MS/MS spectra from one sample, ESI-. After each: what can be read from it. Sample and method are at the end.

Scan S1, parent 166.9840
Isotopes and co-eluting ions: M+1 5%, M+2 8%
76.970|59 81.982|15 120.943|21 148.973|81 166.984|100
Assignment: Reads as inorganic or metal-containing ion. Observed at 1027 s. Collision energy 77.

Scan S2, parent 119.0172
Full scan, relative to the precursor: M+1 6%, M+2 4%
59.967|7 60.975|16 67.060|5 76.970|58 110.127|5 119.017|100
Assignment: Ion formula probably C4H7O2S-. Observed at 1027 s. Collision energy 77.
Assigned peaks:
m/z 119.017 C4H7O2S- precursor
m/z 76.970 CHO2S- (C3H6 lost)
m/z 60.975 CHOS- (C3H6O lost)

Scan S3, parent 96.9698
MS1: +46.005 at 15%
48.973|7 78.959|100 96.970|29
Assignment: Ion formula probably CH2ClO3-. This scan alone may not settle the call. Observed at 1028 s. Collision energy 77.
Assigned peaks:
m/z 96.970 CH2ClO3- precursor
m/z 78.959 CClO2- (H2O lost)
Chance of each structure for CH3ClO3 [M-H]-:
chloromethanetriol, OC(O)(O)Cl: 22%
other: 78%

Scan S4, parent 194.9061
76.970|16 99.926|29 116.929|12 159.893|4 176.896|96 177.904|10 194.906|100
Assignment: Reads as inorganic or metal-containing ion. Observed at 1028 s. Collision energy 77.

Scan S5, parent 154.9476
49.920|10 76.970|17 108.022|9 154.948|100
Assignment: Composition C2H3O4S2-; not identified further. This scan alone may not settle the call. The spectrum may be mixed. Observed at 1028 s. Collision energy 77.

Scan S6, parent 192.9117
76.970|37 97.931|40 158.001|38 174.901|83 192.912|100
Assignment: Reads as inorganic or metal-containing ion. Observed at 1028 s. Collision energy 77.

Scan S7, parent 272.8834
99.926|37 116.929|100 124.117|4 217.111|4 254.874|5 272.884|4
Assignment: Reads as inorganic or metal-containing ion. This scan alone may not settle the call. Observed at 1029 s. Collision energy 77.

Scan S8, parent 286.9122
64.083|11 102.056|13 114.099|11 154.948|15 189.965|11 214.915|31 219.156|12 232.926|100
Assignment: Reads as inorganic or metal-containing ion. This scan alone may not settle the call. Observed at 1029 s. Collision energy 77.

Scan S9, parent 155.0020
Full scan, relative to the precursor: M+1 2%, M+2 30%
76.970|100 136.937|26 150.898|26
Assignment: Ion formula probably C3H7O5S-. Observed at 1030 s. Collision energy 77.
Assigned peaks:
m/z 76.970 CHO2S- (C2H6O3 lost)

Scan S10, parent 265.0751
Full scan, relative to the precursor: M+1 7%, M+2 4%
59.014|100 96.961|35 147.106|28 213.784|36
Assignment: Ion formula probably C10H17O6S-. Observed at 1030 s. Collision energy 77.
Assigned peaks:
m/z 96.961 HO4S-
m/z 59.014 C2H3O2-

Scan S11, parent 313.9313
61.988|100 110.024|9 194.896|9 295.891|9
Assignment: Reads as inorganic or metal-containing ion. This scan alone may not settle the call. Observed at 1030 s. Collision energy 77.

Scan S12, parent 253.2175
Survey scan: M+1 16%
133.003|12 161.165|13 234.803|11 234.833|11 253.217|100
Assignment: Composition C16H29O2-; not identified further. Observed at 1030 s. Collision energy 77.

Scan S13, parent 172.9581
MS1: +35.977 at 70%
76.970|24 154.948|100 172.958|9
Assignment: Reads as inorganic or metal-containing ion. Observed at 1030 s. Collision energy 77.

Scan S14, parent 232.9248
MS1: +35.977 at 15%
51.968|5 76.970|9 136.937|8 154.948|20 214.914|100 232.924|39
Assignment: Reads as inorganic or metal-containing ion. Observed at 1030 s. Collision energy 77.

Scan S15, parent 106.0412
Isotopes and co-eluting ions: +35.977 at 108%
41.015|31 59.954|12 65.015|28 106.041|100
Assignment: Likely formula C5H5N3 ([M-H]-, ion C5H4N3-). Observed at 1030 s. Collision energy 77.
Assigned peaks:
m/z 106.041 C5H4N3- precursor
m/z 65.015 C3HN2- (C2H3N lost)

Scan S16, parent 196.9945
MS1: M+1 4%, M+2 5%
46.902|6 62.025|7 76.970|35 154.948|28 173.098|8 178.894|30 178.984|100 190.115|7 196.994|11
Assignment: Reads as inorganic or metal-containing ion. Observed at 1031 s. Collision energy 77.

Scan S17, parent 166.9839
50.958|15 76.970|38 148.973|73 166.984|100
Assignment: Ion formula probably C4H7O3S2-. This scan alone may not settle the call. Observed at 1031 s. Collision energy 77.
Assigned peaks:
m/z 166.984 C4H7O3S2- precursor
m/z 148.973 C4H5O2S2- (H2O lost)
m/z 76.970 CHO2S- (C3H6OS lost)

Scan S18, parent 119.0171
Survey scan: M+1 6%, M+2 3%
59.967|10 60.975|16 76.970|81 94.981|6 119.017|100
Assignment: Ion formula probably C4H7O2S-. Class: Sulfonyls. Observed at 1031 s. Collision energy 77.
Assigned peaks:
m/z 119.017 C4H7O2S- precursor
m/z 76.970 CHO2S- (C3H6 lost)
m/z 60.975 CHOS- (C3H6O lost)

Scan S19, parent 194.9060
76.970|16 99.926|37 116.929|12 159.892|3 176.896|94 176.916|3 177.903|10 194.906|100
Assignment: Reads as inorganic or metal-containing ion. Observed at 1031 s. Collision energy 77.

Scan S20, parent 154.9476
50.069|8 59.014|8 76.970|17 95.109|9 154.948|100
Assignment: Composition C2H3O4S2-; not identified further. This scan alone may not settle the call. The spectrum may be mixed. Observed at 1032 s. Collision energy 77.
Assigned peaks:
m/z 154.948 C2H3O4S2- precursor
m/z 76.970 CHO2S- (CH2O2S lost)
m/z 59.014 C2H3O2- (O2S2 lost)

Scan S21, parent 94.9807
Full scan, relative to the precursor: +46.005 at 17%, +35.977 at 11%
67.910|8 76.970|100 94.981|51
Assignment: Composition CH3O3S-; not identified further. This scan alone may not settle the call. Observed at 1032 s. Collision energy 77.
Assigned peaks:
m/z 94.981 CH3O3S- precursor
m/z 76.970 CHO2S- (H2O lost)
Chance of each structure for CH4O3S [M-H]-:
Methanesulfonic acid, CS(=O)(=O)O: 23%
C=S(=O)(O)O: 3%
other: 74%

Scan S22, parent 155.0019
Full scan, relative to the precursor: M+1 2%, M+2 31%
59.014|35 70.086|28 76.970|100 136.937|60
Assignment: Ion formula probably C3H7O5S-. This scan alone may not settle the call. Observed at 1033 s. Collision energy 77.
Assigned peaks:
m/z 76.970 CHO2S- (C2H6O3 lost)
m/z 59.014 C2H3O2- (CH4O3S lost)

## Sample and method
MS platform: Thermo Orbitrap Exploris 240
Run type: pooled QC
Run details: material: Bacterial cells
Dataset: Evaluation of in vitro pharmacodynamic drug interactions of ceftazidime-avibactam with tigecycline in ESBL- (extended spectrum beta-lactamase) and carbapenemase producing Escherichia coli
